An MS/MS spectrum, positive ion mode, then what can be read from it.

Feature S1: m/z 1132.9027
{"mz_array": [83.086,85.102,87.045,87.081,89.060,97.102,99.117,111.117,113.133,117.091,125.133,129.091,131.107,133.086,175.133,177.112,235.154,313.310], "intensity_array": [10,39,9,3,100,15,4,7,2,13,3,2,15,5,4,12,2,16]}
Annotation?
Best ion formula, uncertain: C60H126NO17+. Eluted at 13.4 min.
Assigned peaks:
- 313.310 C20H41O2+
- 175.133 C9H19O3+
- 131.107 C7H15O2+
- 117.091 C6H13O2+
- 111.117 C8H15+
- 99.117 C7H15+
- 97.102 C7H13+
- 87.045 C4H7O2+
- 85.102 C6H13+
- 83.086 C6H11+

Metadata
Sample origin: Mus musculus
Acquired on: Q Exactive
Study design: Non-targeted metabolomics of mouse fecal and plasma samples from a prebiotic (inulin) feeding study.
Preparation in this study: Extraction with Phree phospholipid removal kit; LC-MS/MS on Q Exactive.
Material: feces
Extract: Phree phospholipid removal kit
Treatment: inulin prebiotic
Dataset: Plasma and Fecal Samples
Repository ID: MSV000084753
